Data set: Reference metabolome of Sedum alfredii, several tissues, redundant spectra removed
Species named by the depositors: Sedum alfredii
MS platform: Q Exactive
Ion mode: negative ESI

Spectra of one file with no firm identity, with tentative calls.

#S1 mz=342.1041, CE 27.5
59.014	5	C2H3O2-
61.988	100
70.098	2
71.014	4	C3H3O2-
75.009	16	C2H3O3-
76.012	2
85.030	5	C4H5O2-
87.009	2
89.025	2
96.960	2
99.009	3
119.050	19	C8H7O-
120.054	16
129.019	8	C5H5O4-
130.022	4
163.040	22	C9H7O3-
164.044	29
177.040	3
178.044	2
195.051	30	C6H11O7-
196.055	21
197.056	3
Call: Ion formula probably C11H20NO11-.

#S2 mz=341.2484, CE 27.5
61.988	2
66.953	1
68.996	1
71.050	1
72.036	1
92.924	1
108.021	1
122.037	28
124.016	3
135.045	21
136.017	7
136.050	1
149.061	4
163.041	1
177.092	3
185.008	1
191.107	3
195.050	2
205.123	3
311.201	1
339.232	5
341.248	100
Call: Ranked ion formulas (unconfirmed): C23H33O2-, score 0.56. Top candidate: [M-H]- of C23H34O2. Under C23H33O2-: assigned ions: 191.107 C12H15O2-, 177.092 C11H13O2-, 149.061 C9H9O2-, 135.045 C8H7O2-.

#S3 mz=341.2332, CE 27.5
57.034	3
69.035	9	C4H5O-
83.050	4	C5H7O-
107.087	2
108.058	2
119.087	13	C9H11-
125.097	2
127.113	4	C8H15O-
135.082	4
137.097	48	C9H13O-
138.101	3
171.103	100	C9H15O3-
172.106	5
195.051	3
201.113	30	C10H17O4-
202.117	2
273.186	6
291.197	10	C18H27O3- loss of CH6O2
309.207	29
310.212	2
341.234	41	precursor
Call: Tentatively the lipid FA 18:2;O3 methyl ester (C19H34O5, [M-H]-).

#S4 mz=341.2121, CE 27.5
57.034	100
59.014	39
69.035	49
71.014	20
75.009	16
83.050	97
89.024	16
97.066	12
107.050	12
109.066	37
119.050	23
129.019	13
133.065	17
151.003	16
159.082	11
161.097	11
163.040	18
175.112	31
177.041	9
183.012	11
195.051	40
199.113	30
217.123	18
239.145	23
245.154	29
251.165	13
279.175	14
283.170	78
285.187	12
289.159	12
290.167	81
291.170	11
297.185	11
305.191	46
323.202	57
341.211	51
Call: Precursor loses H2O to 323.202, 2 H2O to 305.191. Low-mass fragments fit 109.066 C7H9O-, 107.050 C7H7O-, 97.066 C6H9O-, 89.024 C3H5O3-, 83.050 C5H7O-, 75.009 C2H3O3-, 71.014 C3H3O2-, 69.035 C4H5O-, 59.014 C2H3O2-, 57.034 C3H5O-. Commonly read as 89.024 (lactate), though other structures fit.

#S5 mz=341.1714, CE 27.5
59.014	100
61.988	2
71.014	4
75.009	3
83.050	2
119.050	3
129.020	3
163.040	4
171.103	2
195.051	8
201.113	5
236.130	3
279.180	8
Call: Low-mass fragments fit 59.014 C2H3O2-. Ranked ion formulas (unconfirmed): C16H25N2O6-, score 0.16.

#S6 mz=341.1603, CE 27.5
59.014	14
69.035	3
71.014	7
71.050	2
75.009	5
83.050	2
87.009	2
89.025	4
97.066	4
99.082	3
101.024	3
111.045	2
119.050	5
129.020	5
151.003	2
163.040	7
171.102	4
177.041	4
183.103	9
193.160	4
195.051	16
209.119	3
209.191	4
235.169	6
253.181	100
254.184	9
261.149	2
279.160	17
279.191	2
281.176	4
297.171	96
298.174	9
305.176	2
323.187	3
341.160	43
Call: C17H25O7-; most likely C17H26O7 as [M-H]-. No structure assigned.

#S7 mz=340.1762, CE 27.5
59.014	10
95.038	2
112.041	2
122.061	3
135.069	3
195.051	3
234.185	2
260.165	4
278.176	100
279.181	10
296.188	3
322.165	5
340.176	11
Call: Ion formula probably C17H26NO6-.

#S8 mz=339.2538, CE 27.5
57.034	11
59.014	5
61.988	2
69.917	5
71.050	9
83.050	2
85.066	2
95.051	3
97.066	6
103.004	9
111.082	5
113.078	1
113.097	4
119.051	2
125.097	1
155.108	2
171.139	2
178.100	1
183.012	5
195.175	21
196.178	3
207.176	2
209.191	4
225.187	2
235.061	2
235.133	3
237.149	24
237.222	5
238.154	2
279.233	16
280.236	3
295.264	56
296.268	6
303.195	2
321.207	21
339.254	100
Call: Ion formula C20H35O4-; adduct and structure open.

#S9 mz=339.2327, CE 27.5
163.113	100	C11H15O- (piece *c1cc(C)cc(C(C)(C)C)c1O)
164.116	6
339.233	49	precursor
Call: Likely 2,2`-Methylenebis(6-tert-butyl-p-cresol), Cc1cc(Cc2cc(C)cc(C(C)(C)C)c2O)c(O)c(C(C)(C)C)c1 (C23H32O2, [M-H]-). Likely class: Benzene and substituted derivatives.
Candidates for C23H32O2 [M-H]-, with the chance of each: 2,2`-Methylenebis(6-tert-butyl-p-cresol), Cc1cc(Cc2cc(C)cc(C(C)(C)C)c2O)c(O)c(C(C)(C)C)c1 (0.88); other (0.12)

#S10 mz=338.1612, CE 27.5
58.030	3
59.014	36	C2H3O2-
73.029	2
94.030	16	C5H4NO-
126.056	2
139.113	27	C9H15O-
146.082	6	C6H12NO3-
181.123	16	C11H17O2-
183.103	34	C10H15O3-
184.106	2
199.134	4	C11H19O3-
225.113	14	C12H17O4-
243.124	100	C12H19O5- loss of C5H5NO
244.127	7
Call: Ion formula probably C17H24NO6-.

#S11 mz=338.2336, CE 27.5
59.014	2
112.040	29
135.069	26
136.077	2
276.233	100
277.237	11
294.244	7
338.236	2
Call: Ion formula probably C19H32NO4-.

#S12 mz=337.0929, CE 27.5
85.029	6	C4H5O2-
87.009	2
93.035	4	C6H5O-
163.040	2
191.056	100	C7H11O6-
192.060	4
337.093	3	precursor
Call: C16H17O8-; most likely C16H18O8 as [M-H]-. No structure assigned. Likely class: Organooxygen compounds.
Candidates for C16H18O8 [M-H]-, with the chance of each: O=C(C=Cc1ccc(O)cc1)OC1CC(O)(C(=O)O)CC(O)C1O (0.30); O=C(C=Cc1ccc(O)cc1)OC1(C(=O)O)CC(O)C(O)C(O)C1 (0.17); O=C(C=Cc1ccc(O)cc1)OC(=O)C1(O)CC(O)C(O)C(O)C1 (0.12); other (0.41)

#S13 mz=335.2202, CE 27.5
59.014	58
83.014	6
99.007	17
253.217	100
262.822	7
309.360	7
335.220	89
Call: Low-mass fragments fit 83.014 C4H3O2-, 59.014 C2H3O2-.

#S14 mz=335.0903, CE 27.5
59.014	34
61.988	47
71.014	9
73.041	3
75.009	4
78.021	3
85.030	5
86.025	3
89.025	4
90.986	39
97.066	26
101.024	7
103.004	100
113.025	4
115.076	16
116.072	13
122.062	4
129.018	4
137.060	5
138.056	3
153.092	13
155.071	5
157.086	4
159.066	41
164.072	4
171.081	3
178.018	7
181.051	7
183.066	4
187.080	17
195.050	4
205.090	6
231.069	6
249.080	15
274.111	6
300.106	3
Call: Low-mass fragments fit 116.072 C5H10NO2-, 115.076 C6H11O2-, 103.004 C3H3O4-, 101.024 C4H5O3-, 97.066 C6H9O-, 85.030 C4H5O2-, 71.014 C3H3O2-, 59.014 C2H3O2-.

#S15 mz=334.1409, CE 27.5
59.014	5	C2H3O2-
61.988	3
68.051	14	C4H6N-
71.014	7	C3H3O2-
86.025	9	C3H4NO2-
88.040	100	C3H6NO2-
95.038	2
96.045	14	C5H6NO-
112.040	3
115.004	5	C4H3O4-
119.050	3
121.053	4
122.061	12	C7H8NO-
132.030	18	C4H6NO4-
135.069	19	C8H9NO-•
150.092	20	C9H12NO-
152.108	9	C9H14NO-
161.072	2
164.108	95	C10H14NO-
165.111	5
166.088	4
173.108	5	C11H13N2-
176.108	6	C11H14NO-
190.111	4
191.119	14	C11H15N2O-
202.123	8	C13H16NO-
219.150	60	C13H19N2O-
220.153	3
263.140	42
264.143	4
307.130	77	C15H19N2O5- loss of HCN
308.133	5
334.141	17	precursor
Call: Ion formula probably C16H20N3O5-.
